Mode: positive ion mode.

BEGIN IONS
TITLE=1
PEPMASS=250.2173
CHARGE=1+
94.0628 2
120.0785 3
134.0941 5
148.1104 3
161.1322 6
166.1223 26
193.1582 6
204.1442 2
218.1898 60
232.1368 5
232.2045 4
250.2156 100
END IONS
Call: Small ions: 166.1223 C10H16NO+, 161.1322 C12H17+. Formula: undetermined. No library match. Retention 377 s.

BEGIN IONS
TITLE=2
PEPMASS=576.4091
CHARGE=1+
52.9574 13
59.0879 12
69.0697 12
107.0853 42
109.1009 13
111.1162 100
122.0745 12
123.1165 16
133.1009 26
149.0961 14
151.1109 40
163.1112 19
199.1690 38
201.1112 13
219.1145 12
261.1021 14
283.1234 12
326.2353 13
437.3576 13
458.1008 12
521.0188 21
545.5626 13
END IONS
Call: Small ions: 163.1112 C11H15O+, 151.1109 C10H15O+, 149.0961 C10H13O+, 133.1009 C10H13+, 123.1165 C9H15+, 111.1162 C8H15+, 109.1009 C8H13+, 107.0853 C8H11+, 69.0697 C5H9+. Formula: undetermined. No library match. Retention 608 s.

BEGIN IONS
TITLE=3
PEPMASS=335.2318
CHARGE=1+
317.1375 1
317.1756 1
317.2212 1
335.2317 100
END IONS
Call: Ion formula probably C19H31N2O3+. Retention 289 s.

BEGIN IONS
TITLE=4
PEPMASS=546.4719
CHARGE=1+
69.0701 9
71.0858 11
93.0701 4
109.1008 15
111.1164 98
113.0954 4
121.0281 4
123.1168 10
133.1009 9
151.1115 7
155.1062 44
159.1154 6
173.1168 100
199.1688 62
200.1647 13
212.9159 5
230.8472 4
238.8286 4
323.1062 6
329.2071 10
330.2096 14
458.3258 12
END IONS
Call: Candidate ion formulas, none certain: C31H64NO6+ (score 0.76, explains 65%). Top candidate: [M+NH4]+ of C31H60O6. Assuming C31H64NO6+: main product ions: 200.1647 C11H22NO2+, 199.1688 C12H23O2+, 173.1168 C9H17O3+, 159.1154 C12H15+, 155.1062 C9H15O2+, 151.1115 C10H15O+, 133.1009 C10H13+, 123.1168 C9H15+, 121.0281 C7H5O2+, 113.0954 C7H13O+, 111.1164 C8H15+, 109.1008 C8H13+, 93.0701 C7H9+, 71.0858 C5H11+, 69.0701 C5H9+. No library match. Retention 682 s.

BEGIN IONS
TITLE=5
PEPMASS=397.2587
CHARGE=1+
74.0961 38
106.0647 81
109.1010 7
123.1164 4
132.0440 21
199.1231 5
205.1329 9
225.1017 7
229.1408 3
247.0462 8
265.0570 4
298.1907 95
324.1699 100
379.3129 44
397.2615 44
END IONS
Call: [M+H]+ of C23H32N4O2; a weak lead is CCCCNC(=O)Nc1ccc(Cc2ccc(NC(=O)NCCCC)cc2)cc1 or something close to it. Class: Benzene and substituted derivatives. Estimated probability 0.50. Retention 502 s.
Assigned peaks: 397.2615 precursor | 324.1699 C19H22N3O2+ | 298.1907 C18H24N3O+ | 225.1017 C14H13N2O+ | 205.1329 C12H17N2O+ | 199.1231 C13H15N2+ | 132.0440 C8H6NO+ | 123.1164 C9H15+ | 109.1010 C8H13+ | 106.0647 C7H8N+ | 74.0961 C4H12N+
Possible structures for C23H32N4O2 [M+H]+ (probability): CCCCNC(=O)Nc1ccc(Cc2ccc(NC(=O)NCCCC)cc2)cc1, p=0.41 | CC(C)CNC(=O)Nc1ccc(Cc2ccc(NC(=O)NCC(C)C)cc2)cc1, p=0.16 | none of these, p=0.43

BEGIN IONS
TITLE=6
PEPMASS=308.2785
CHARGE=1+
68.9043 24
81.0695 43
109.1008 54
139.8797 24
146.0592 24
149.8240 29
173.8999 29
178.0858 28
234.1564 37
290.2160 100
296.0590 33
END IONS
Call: Ion formula probably C16H38NO4+. Another ion of the same compound would help confirm this. Retention 565 s.

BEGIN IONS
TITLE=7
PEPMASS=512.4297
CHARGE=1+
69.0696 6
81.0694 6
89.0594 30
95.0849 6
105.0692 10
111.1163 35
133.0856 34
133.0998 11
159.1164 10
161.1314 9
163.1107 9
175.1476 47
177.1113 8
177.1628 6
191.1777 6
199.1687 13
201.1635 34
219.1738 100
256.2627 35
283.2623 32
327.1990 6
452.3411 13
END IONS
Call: Small ions: 161.1314 C12H17+, 159.1164 C12H15+, 133.0856 C6H13O3+, 111.1163 C8H15+, 105.0692 C8H9+, 95.0849 C7H11+, 89.0594 C4H9O2+, 81.0694 C6H9+, 69.0696 C5H9+. Often a marker: 133.0856 (polyethylene glycol unit), 89.0594 (polyethylene glycol unit); isomers are possible. Formula: undetermined. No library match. Retention 669 s.

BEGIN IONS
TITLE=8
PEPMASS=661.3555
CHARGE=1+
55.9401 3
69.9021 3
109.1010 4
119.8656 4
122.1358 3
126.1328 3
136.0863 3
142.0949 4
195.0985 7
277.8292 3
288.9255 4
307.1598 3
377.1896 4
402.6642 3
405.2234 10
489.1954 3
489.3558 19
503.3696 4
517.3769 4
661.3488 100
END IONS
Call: Small ions: 136.0863 C7H10N3+, 109.1010 C8H13+. Formula: undetermined. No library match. Retention 709 s.

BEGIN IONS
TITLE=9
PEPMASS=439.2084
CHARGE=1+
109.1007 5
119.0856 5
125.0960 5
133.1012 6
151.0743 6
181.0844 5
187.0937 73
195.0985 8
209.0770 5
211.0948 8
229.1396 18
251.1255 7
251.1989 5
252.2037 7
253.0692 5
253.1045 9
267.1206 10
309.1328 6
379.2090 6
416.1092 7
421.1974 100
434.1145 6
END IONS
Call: Ion formula probably C24H32NaO6+. Estimated probability 0.86. Retention 453 s.
Assigned peaks: 421.1974 C24H30NaO5+ | 309.1328 C16H21O6+ | 253.1045 C11H18NaO5+ | 253.0692 C12H13O6+ | 251.1989 C16H27O2+ | 251.1255 C12H20NaO4+ | 229.1396 C10H22NaO4+ | 209.0770 C9H14NaO4+ | 195.0985 C9H16NaO3+ | 187.0937 C7H16NaO4+ | 181.0844 C10H13O3+ | 151.0743 C9H11O2+ | 133.1012 C10H13+ | 125.0960 C8H13O+ | 119.0856 C9H11+ | 109.1007 C8H13+

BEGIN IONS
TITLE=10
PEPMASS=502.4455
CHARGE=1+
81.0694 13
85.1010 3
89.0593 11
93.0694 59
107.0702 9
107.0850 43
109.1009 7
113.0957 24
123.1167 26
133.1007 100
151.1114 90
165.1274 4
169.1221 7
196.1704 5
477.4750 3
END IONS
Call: Ion formula probably C29H60NO5+. Estimated probability 0.57. Retention 668 s.
Assigned peaks: 169.1221 C10H17O2+ | 151.1114 C10H15O+ | 133.1007 C10H13+ | 123.1167 C9H15+ | 113.0957 C7H13O+ | 109.1009 C8H13+ | 107.0850 C8H11+ | 107.0702 C4H11O3+ | 93.0694 C7H9+ | 81.0694 C6H9+

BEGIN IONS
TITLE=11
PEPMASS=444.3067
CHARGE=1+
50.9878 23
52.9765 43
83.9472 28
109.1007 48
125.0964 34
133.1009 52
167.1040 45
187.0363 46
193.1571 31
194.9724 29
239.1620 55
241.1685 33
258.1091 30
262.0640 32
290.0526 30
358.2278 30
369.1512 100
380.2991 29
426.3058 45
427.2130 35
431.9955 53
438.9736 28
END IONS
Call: Small ions: 133.1009 C10H13+, 109.1007 C8H13+. Formula: undetermined. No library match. Retention 575 s.

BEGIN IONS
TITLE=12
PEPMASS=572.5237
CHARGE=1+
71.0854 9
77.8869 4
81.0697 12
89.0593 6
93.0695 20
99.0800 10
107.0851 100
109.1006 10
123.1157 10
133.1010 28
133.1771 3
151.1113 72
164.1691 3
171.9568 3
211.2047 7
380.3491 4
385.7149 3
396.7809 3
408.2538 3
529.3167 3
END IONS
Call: Candidate ion formulas, none certain: C34H70NO5+ (score 0.83, explains 70%). Top candidate: [M+NH4]+ of C34H66O5. Assuming C34H70NO5+: peaks explained: 211.2047 C14H27O+, 151.1113 C10H15O+, 133.1010 C10H13+, 123.1157 C9H15+, 109.1006 C8H13+, 107.0851 C8H11+, 99.0800 C6H11O+, 93.0695 C7H9+, 81.0697 C6H9+, 71.0854 C5H11+. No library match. Retention 737 s.

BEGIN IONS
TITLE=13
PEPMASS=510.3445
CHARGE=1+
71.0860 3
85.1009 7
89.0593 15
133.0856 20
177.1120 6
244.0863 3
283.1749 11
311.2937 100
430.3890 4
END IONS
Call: Small ions: 133.0856 C6H13O3+, 89.0593 C4H9O2+, 85.1009 C6H13+. Often a marker: 133.0856 (polyethylene glycol unit), 89.0593 (polyethylene glycol unit); isomers are possible. Candidate ion formulas, none certain: C25H52NO7S+ (score 0.49, explains 81%). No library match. Retention 613 s.

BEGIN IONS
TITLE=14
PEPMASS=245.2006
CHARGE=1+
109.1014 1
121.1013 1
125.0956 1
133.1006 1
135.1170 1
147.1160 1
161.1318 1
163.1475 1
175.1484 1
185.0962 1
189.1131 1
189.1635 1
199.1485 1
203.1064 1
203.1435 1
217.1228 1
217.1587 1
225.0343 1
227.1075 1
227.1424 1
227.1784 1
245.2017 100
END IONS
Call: Ion formula probably C16H25N2+. Retention 606 s.

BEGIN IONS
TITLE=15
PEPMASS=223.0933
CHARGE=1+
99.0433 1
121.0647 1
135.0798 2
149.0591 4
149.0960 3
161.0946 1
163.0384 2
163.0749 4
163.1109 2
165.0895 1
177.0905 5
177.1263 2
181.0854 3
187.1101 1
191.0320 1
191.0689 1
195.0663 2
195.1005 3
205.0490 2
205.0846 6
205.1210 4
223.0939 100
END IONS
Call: Ion formula probably C10H16NaO4+. A better scan would help confirm this. Retention 221 s.

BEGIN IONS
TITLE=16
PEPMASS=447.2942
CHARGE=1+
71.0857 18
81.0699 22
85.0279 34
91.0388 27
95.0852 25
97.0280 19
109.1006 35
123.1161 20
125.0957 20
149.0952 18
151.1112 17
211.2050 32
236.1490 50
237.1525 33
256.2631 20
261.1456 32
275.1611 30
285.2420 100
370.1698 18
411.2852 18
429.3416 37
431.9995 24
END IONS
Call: Ion formula probably C23H43O8+. Estimated probability 0.57. Retention 539 s.
Assigned peaks: 285.2420 C17H33O3+ | 211.2050 C14H27O+ | 151.1112 C10H15O+ | 149.0952 C10H13O+ | 125.0957 C8H13O+ | 123.1161 C9H15+ | 109.1006 C8H13+ | 97.0280 C5H5O2+ | 95.0852 C7H11+ | 91.0388 C3H7O3+ | 85.0279 C4H5O2+ | 81.0699 C6H9+ | 71.0857 C5H11+

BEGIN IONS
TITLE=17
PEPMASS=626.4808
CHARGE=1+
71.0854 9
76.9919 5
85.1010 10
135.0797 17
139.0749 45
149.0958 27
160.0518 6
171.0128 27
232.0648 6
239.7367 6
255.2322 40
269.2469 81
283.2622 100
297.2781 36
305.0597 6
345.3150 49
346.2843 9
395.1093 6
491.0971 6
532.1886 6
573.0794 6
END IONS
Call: Small ions: 149.0958 C10H13O+, 139.0749 C8H11O2+, 135.0797 C9H11O+, 85.1010 C6H13+, 71.0854 C5H11+. Formula: undetermined. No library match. Retention 761 s.

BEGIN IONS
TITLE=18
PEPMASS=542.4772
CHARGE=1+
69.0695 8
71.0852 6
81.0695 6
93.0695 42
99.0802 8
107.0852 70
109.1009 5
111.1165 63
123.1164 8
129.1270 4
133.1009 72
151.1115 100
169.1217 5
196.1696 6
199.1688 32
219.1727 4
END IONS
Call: Candidate ion formulas, none certain: C32H64NO5+ (score 0.80, explains 95%). Top candidate: [M+NH4]+ of C32H60O5. Assuming C32H64NO5+: main product ions: 199.1688 C12H23O2+, 196.1696 C12H22NO+, 169.1217 C10H17O2+, 151.1115 C10H15O+, 133.1009 C10H13+, 129.1270 C8H17O+, 123.1164 C9H15+, 111.1165 C8H15+, 109.1009 C8H13+, 107.0852 C8H11+, 99.0802 C6H11O+, 93.0695 C7H9+, 81.0695 C6H9+, 71.0852 C5H11+, 69.0695 C5H9+. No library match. Retention 699 s.

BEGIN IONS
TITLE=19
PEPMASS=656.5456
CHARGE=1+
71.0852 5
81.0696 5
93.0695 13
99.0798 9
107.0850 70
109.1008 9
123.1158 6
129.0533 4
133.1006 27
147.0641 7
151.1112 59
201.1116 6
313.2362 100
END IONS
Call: Small ions: 151.1112 C10H15O+, 133.1006 C10H13+, 109.1008 C8H13+, 107.0850 C8H11+, 99.0798 C6H11O+, 93.0695 C7H9+, 81.0696 C6H9+. Candidate ion formulas, none certain: C38H74NO7+ (score 0.46, explains 76%). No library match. Retention 712 s.

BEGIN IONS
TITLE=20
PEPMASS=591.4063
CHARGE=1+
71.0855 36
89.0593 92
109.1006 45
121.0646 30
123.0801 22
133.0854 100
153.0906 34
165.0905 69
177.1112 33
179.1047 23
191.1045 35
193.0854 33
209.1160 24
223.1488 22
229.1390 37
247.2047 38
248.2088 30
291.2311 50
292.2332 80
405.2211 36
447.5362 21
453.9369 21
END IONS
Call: Small ions: 165.0905 C10H13O2+, 153.0906 C9H13O2+, 133.0854 C6H13O3+, 123.0801 C8H11O+, 121.0646 C8H9O+, 109.1006 C8H13+, 89.0593 C4H9O2+, 71.0855 C5H11+. Often a marker: 133.0854 (polyethylene glycol unit), 89.0593 (polyethylene glycol unit); isomers are possible. Formula: undetermined. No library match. Retention 587 s.

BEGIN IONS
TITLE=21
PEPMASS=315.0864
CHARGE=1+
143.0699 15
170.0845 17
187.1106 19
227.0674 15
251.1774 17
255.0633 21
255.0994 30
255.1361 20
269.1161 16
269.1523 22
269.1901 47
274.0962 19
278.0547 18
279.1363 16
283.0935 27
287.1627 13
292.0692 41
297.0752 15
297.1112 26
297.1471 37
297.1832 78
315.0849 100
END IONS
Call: Losses from the precursor: H2O to 297.0752. Small ions: 143.0699 C7H11O3+. Formula: undetermined. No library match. Retention 417 s.

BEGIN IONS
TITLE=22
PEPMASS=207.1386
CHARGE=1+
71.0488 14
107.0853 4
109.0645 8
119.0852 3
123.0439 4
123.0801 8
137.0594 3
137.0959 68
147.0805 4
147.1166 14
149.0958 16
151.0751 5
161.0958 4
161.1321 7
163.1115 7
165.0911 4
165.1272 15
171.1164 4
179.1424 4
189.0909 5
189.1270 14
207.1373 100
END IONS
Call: Losses from the precursor: H2O to 189.1270, C2H2O to 165.1272, CH2O2 to 161.1321, C2H4O2 to 147.1166. Small ions: 165.1272 C11H17O+, 163.1115 C11H15O+, 161.1321 C12H17+, 151.0751 C9H11O2+, 149.0958 C10H13O+, 147.1166 C11H15+, 137.0959 C9H13O+, 123.0801 C8H11O+, 123.0439 C7H7O2+, 109.0645 C7H9O+, 107.0853 C8H11+, 71.0488 C4H7O+. Formula: undetermined. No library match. Retention 341 s.

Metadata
Source given for the study: environmental samples
MS platform: LTQ Orbitrap Elite
Material: sea spray aerosol on filter
Study: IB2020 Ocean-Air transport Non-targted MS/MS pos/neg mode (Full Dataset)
